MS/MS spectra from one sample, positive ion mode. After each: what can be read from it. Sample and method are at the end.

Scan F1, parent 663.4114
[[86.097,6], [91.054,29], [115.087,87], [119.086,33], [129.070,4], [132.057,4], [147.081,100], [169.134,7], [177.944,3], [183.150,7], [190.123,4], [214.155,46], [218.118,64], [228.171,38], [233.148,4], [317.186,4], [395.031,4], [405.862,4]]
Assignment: By mass alone: 169.134 C9H17N2O+, 119.086 C9H11+, 115.087 C5H11N2O+, 91.054 C7H7+, 86.097 C5H12N+. Possible markers: 91.054 (benzyl or tropylium). No formula scored well. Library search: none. tR 11.1 min.

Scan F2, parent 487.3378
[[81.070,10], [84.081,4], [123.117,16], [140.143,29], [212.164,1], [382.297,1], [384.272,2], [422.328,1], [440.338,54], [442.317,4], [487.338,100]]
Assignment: Main product ions: 140.143 C9H18N+, 123.117 C9H15+, 81.070 C6H9+. Best ion formula, uncertain: C25H47N2O7+. tR 12.3 min.

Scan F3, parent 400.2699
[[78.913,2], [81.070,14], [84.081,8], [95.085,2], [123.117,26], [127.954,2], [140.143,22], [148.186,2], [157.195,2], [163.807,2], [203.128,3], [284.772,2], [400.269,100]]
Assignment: Candidate ion formulas, none certain: C21H38NO6+ (score 0.81, explains 75%). If C21H38NO6+: main product ions: 203.128 C10H19O4+, 140.143 C9H18N+, 123.117 C9H15+, 95.085 C7H11+, 84.081 C5H10N+, 81.070 C6H9+. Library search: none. tR 10.5 min.

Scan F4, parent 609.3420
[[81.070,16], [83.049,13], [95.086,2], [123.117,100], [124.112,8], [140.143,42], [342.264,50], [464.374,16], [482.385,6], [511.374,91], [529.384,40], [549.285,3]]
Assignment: Mass differences fit SO3 to 529.384. By mass alone: 140.143 C9H18N+, 124.112 C8H14N+, 123.117 C9H15+, 83.049 C5H7O+, 81.070 C6H9+. No formula scored well. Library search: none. tR 12.9 min.

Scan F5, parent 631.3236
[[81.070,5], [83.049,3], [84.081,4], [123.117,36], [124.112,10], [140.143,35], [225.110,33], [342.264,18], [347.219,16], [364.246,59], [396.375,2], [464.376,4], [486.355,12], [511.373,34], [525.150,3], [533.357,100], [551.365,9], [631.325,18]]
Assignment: By mass alone: 140.143 C9H18N+, 124.112 C8H14N+, 123.117 C9H15+, 81.070 C6H9+. No formula scored well. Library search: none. tR 12.9 min.

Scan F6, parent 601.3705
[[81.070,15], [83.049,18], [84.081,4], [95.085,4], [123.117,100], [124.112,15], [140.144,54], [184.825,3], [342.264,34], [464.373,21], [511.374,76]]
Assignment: By mass alone: 140.144 C9H18N+, 124.112 C8H14N+, 123.117 C9H15+, 83.049 C5H7O+, 81.070 C6H9+. Candidate ion formulas, none certain: C30H53N2O10+ (score 0.17, explains 97%). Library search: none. tR 13.0 min.

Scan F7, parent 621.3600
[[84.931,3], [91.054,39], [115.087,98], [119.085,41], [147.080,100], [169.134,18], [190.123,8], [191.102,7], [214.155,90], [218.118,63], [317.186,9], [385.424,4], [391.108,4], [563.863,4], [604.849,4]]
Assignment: By mass alone: 119.085 C9H11+, 115.087 C5H11N2O+, 91.054 C7H7+. Possible markers: 91.054 (benzyl or tropylium). Candidate ion formulas, none certain: C29H53N2O12+ (score 0.11, explains 86%). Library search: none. tR 9.9 min.

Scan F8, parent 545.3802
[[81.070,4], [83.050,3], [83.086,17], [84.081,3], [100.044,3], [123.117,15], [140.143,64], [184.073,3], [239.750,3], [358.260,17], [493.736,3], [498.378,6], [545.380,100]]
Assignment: Assigned ions: 358.260 C19H36NO5+, 140.143 C9H18N+, 123.117 C9H15+, 84.081 C5H10N+, 83.086 C6H11+, 81.070 C6H9+. Tentatively CC1(C)CC(OC(=O)CCCCCCCCC(=O)OC2CC(C)(C)N(OO)C(C)(C)C2)CC(C)(C)N1OO or a related isomer (C28H52N2O8, [M+H]+). tR 10.8 min.
Candidates for C28H52N2O8 [M+H]+, with the chance of each: CC1(C)CC(OC(=O)CCCCCCCCC(=O)OC2CC(C)(C)N(OO)C(C)(C)C2)CC(C)(C)N1OO: 27% | CC1(C)CC(C(CCCCCCCC(=O)O)(C(=O)O)C2CC(C)(C)N(OO)C(C)(C)C2)CC(C)(C)N1OO: 4% | other: 69%

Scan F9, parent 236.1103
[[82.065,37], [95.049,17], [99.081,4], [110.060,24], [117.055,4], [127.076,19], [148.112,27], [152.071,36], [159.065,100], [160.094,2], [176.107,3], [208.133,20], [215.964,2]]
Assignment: By mass alone: 148.112 C10H14N+, 95.049 C6H7O+, 82.065 C5H8N+. No formula scored well. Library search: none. tR 10.2 min.

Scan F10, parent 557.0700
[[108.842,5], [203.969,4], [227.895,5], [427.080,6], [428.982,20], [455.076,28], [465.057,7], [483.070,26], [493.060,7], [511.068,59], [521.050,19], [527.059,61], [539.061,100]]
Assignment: Mass differences fit H2O to 539.061, CH2O to 527.059, 2 H2O to 521.050, C2H2O3 to 483.070. Candidate ion formulas, none certain: C18H19F2N2O16+ (score 0.17, explains 89%). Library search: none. tR 10.0 min.

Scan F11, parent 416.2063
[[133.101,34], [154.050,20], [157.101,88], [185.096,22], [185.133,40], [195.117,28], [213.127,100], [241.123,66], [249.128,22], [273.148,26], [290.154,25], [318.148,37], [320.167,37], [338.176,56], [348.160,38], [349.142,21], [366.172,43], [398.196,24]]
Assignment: Mass differences fit H2O to 398.196, C8H13NO5 to 213.127. Fragment formulas: 366.172 C22H24NO4+, 338.176 C21H24NO3+, 241.123 C16H17O2+, 213.127 C15H17O+, 185.133 C14H17+, 157.101 C12H13+. Tentatively CC=C(C=C(C)C=C(C)C=CC=C(C)C(=O)C1C(=O)NC2(O)CCOC12)C(=O)OC or a related isomer (C23H29NO6, [M+H]+). tR 13.3 min.
Candidates for C23H29NO6 [M+H]+, with the chance of each: CC=C(C=C(C)C=C(C)C=CC=C(C)C(=O)C1C(=O)NC2(O)CCOC12)C(=O)OC: 35% | other: 65%

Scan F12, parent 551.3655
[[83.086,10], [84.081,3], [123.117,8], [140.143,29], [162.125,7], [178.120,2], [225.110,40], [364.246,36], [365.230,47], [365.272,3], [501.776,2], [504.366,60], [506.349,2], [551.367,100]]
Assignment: Ion C28H52N2NaO7+, likely [M+Na]+ of C28H52N2O7; structure open. This ion alone may not settle the call. tR 13.3 min.

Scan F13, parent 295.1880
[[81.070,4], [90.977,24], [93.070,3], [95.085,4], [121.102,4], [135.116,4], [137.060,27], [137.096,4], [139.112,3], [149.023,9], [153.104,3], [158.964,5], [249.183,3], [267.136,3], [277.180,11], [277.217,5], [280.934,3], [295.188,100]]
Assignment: Mass differences fit CH2O2 to 249.183. By mass alone: 135.116 C10H15+, 95.085 C7H11+, 93.070 C7H9+, 81.070 C6H9+. No formula scored well. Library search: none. tR 13.4 min.

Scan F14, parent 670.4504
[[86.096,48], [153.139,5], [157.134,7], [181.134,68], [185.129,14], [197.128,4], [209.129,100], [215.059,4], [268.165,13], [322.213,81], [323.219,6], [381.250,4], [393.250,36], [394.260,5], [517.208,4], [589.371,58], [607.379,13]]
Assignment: By mass alone: 157.134 C8H17N2O+, 86.096 C5H12N+. Possible markers: 86.096 (leucine or isoleucine immonium). No formula scored well. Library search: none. tR 11.9 min.

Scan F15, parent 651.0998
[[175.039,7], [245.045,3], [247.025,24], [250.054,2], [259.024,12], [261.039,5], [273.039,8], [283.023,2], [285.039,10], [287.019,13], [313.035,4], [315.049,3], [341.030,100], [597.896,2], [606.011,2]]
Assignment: Candidate ion formulas, none certain: C31H23O16+ (score 0.77, explains 82%); C19H27N2O23+ (score 0.18, explains 88%). Top candidate: [M+H]+ of C31H22O16. If C31H23O16+: peaks explained: 341.030 C17H9O8+, 285.039 C15H9O6+, 259.024 C13H7O6+, 247.025 C12H7O6+. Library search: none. tR 12.3 min.

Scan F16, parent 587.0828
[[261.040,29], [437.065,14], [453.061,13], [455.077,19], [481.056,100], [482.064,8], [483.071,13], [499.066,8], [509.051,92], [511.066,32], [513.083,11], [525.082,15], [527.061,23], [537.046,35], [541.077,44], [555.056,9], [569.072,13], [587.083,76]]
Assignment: Mass differences fit H2O to 569.072, CH2O2 to 541.077, C2H4O2 to 527.061, C2H2O3 to 513.083. Ion C30H19O13+, likely [M+H]+ of C30H18O13; structure open. tR 12.4 min.

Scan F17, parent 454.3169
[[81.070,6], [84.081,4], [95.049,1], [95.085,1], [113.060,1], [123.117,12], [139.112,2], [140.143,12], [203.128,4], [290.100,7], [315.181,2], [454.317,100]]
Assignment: Best ion formula, uncertain: C25H44NO6+. tR 12.7 min.

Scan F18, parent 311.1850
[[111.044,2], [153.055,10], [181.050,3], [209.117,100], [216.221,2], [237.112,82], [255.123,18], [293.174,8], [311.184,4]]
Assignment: Mass differences fit C4H8 to 255.123. Fragments: 293.174 C17H25O4+, 255.123 C13H19O5+, 237.112 C13H17O4+, 209.117 C12H17O3+, 153.055 C8H9O3+. Ion C17H27O5+, likely [M+H]+ of C17H26O5; structure open. tR 13.5 min.

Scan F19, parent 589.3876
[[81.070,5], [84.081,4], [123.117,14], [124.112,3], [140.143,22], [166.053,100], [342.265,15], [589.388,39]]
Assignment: By mass alone: 140.143 C9H18N+, 123.117 C9H15+, 81.070 C6H9+. No formula scored well. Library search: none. tR 13.5 min.

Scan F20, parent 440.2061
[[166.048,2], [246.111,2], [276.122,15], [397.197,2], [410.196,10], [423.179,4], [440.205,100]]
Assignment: Mass differences fit NH3 to 423.179, CH2O to 410.196. Candidate ion formulas, none certain: C25H30NO6+ (score 0.87, explains 89%). Top candidate: [M+NH4]+ of C25H26O6. If C25H30NO6+: main product ions: 423.179 C25H27O6+, 410.196 C24H28NO5+, 276.122 C15H18NO4+. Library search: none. tR 12.9 min.

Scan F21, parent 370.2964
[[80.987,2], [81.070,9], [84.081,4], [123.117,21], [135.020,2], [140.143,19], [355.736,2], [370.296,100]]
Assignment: Main product ions: 140.143 C9H18N+, 123.117 C9H15+, 81.070 C6H9+. Best ion formula, uncertain: C21H40NO4+. tR 11.7 min.

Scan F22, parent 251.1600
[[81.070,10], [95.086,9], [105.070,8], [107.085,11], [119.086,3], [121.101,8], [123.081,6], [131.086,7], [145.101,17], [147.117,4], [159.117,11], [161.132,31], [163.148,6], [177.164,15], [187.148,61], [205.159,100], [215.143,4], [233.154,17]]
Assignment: By mass alone: 95.086 C7H11+, 81.070 C6H9+. No formula scored well. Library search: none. tR 9.9 min.

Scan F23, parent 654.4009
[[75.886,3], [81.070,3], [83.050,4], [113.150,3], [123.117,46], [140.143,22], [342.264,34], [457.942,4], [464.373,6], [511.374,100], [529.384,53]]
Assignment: By mass alone: 140.143 C9H18N+, 123.117 C9H15+. No formula scored well. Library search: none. tR 12.9 min.

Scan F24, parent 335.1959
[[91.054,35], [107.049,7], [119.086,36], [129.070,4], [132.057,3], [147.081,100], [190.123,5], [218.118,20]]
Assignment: Main product ions: 218.118 C13H16NO2+, 147.081 C10H11O+, 119.086 C9H11+, 91.054 C7H7+. Best ion formula, uncertain: C18H27N2O4+. Likely class: Carboxylic acids and derivatives. tR 12.4 min.

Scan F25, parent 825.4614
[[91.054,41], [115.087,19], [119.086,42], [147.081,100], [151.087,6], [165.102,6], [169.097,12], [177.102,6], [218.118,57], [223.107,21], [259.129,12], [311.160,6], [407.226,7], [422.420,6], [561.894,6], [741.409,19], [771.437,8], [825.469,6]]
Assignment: By mass alone: 119.086 C9H11+, 115.087 C5H11N2O+, 91.054 C7H7+. Possible markers: 91.054 (benzyl or tropylium). No formula scored well. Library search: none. tR 10.9 min.

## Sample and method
Sample origin: Fusarium culmorum
Mass spectrometer: Q-Exactive
Preparation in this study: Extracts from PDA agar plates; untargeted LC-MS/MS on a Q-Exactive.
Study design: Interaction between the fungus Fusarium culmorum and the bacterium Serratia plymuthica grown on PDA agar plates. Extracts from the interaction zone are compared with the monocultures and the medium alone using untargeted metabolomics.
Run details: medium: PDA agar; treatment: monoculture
Title: Fusarium - Serratia Interaction
Keywords: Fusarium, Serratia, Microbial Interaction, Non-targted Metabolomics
